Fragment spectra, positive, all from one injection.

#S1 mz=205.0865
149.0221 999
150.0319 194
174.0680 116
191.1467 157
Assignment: Best ion formula, uncertain: C12H13O3+. Retention 537 s.

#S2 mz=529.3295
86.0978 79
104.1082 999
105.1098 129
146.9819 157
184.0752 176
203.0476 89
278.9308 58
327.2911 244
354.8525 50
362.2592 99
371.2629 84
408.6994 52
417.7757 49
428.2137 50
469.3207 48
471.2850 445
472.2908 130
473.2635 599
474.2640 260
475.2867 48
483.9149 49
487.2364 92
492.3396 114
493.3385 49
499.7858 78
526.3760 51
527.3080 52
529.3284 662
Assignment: Best ion formula, uncertain: C26H51NaO7P+. Another ion of the same compound would help confirm this. Retention 527 s.

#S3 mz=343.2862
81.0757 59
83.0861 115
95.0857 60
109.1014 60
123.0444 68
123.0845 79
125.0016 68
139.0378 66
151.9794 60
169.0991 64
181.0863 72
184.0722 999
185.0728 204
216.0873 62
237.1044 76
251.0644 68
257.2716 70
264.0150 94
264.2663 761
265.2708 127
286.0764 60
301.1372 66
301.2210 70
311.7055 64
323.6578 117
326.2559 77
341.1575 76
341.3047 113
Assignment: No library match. No confident formula. Fragments with one fitting formula: 109.1014 C8H13+, 95.0857 C7H11+, 83.0861 C6H11+. Retention 531 s.

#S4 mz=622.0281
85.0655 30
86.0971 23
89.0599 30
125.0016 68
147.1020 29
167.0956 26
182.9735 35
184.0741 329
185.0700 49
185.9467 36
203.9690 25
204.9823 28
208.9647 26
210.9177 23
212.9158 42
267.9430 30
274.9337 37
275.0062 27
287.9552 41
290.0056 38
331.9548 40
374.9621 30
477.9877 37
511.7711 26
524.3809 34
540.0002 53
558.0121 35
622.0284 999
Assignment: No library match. No confident formula. Fragments with one fitting formula: 89.0599 C4H9O2+, 86.0971 C5H12N+, 85.0655 C5H9O+. Retention 548 s.

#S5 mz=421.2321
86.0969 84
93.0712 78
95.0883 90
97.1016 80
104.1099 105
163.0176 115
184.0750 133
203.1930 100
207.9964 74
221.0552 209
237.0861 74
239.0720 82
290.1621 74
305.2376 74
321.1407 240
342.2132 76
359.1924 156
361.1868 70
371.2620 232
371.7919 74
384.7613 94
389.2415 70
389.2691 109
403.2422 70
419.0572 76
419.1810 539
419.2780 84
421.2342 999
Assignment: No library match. No confident formula. Fragments with one fitting formula: 97.1016 C7H13+, 93.0712 C7H9+, 86.0969 C5H12N+. Retention 525 s.

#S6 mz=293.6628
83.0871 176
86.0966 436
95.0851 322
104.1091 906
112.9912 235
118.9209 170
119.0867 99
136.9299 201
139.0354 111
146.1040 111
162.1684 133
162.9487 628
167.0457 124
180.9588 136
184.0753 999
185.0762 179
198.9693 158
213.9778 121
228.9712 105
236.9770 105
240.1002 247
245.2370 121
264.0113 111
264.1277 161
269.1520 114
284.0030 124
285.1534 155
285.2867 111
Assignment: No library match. No confident formula. Fragments with one fitting formula: 86.0966 C5H12N+. Retention 529 s.

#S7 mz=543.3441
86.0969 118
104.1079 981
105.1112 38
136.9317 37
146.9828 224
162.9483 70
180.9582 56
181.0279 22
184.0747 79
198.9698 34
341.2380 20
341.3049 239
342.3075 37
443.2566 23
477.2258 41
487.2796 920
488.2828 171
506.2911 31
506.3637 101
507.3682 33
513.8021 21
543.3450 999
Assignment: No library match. No confident formula. Fragments with one fitting formula: 104.1079 C5H14NO+, 86.0969 C5H12N+. Possible markers: 104.1079 (choline). Retention 551 s.

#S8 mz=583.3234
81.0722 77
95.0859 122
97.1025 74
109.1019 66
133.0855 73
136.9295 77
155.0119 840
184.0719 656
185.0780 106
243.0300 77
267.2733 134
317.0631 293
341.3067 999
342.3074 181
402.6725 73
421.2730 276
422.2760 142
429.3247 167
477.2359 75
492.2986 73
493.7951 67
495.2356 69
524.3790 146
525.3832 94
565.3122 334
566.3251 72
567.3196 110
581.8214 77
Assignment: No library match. No confident formula. Losses from the precursor: C6H10O5 to 421.2730. Fragments with one fitting formula: 109.1019 C8H13+, 97.1025 C7H13+, 95.0859 C7H11+. Retention 540 s.

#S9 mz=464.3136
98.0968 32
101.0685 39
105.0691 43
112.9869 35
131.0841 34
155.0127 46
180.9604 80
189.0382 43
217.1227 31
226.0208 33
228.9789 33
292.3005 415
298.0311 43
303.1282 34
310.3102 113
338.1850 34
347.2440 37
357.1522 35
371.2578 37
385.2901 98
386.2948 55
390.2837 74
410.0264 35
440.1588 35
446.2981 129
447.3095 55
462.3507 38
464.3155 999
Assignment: A weak lead: LPE O-18:2, C23H46NO6P, [M+H]+. Retention 524 s.

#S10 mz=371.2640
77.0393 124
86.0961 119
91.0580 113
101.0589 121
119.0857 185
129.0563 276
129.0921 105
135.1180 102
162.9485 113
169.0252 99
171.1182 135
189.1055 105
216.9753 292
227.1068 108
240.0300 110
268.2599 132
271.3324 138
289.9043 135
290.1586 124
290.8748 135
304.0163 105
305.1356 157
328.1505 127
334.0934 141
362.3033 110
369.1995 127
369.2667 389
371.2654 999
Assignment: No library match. No confident formula. Fragments with one fitting formula: 171.1182 C13H15+, 169.0252 C6H5N2O4+, 135.1180 C10H15+, 129.0921 C7H13O2+, 119.0857 C9H11+, 86.0961 C5H12N+, 77.0393 C6H5+. Possible markers: 86.0961 (leucine or isoleucine immonium). Retention 523 s.

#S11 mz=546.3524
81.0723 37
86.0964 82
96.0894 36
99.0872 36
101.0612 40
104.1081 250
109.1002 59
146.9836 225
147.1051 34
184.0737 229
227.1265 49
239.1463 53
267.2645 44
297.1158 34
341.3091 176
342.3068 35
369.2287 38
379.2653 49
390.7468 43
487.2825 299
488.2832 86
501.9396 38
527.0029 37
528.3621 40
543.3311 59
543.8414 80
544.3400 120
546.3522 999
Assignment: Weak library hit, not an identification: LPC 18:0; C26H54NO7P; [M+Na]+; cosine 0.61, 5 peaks. No confident formula. Losses from the precursor: C3H9N to 487.2825. Fragments with one fitting formula: 104.1081 C5H14NO+, 86.0964 C5H12N+. Possible markers: 104.1081 (choline). Retention 544 s.

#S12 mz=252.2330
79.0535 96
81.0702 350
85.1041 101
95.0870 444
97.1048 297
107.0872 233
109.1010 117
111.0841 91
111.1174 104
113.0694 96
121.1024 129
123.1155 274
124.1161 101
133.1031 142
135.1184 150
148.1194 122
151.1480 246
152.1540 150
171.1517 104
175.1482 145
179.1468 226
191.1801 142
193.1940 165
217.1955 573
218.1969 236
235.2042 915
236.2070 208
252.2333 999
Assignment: Best ion formula, uncertain: C16H30NO+. A better scan would help confirm this. Retention 530 s.

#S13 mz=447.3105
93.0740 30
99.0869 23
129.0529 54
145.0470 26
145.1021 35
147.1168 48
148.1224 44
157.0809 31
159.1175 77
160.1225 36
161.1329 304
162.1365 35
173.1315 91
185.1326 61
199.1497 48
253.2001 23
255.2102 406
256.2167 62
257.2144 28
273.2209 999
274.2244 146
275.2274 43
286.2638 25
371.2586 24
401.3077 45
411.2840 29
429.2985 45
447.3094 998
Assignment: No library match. No confident formula. Fragments with one fitting formula: 161.1329 C12H17+, 159.1175 C12H15+. Retention 535 s.

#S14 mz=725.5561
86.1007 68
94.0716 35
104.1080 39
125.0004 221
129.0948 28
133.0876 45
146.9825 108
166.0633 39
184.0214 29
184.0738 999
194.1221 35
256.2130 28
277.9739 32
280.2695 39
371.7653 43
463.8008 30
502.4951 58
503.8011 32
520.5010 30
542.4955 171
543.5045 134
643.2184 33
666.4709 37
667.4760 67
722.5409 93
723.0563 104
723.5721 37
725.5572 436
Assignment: A weak lead: SM 36:4;O2, C41H77N2O6P, [M+H]+. Confidence 0.56. Retention 533 s.
Peak formulas, by exact mass: 125.0004 C2H6O4P+ | 184.0738 C5H15NO4P+ | 542.4955 C36H64NO2+ | 725.5572 C41H78N2O6P+ precursor

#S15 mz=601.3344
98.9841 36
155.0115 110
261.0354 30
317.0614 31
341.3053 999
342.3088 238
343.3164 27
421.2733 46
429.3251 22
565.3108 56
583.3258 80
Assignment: Likely the lipid LPI 18:0 (C27H53O12P, [M+H]+). Confidence 0.79. Retention 542 s.
Peak formulas, by exact mass: 155.0115 C3H8O5P+ | 341.3053 C21H41O3+ | 421.2733 C21H42O6P+ | 583.3258 C27H52O11P+ loss of H2O

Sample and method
Organism or sample type: Mus musculus
Acquired on: maXis 4G
Preparation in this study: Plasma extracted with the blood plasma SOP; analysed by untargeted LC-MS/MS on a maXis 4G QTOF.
Run details: group: specific-pathogen-free mouse
Dataset: Nobel twin study blood plasma
Keywords: blood, serum, twins, NAFLD, Cirrhosis
MassIVE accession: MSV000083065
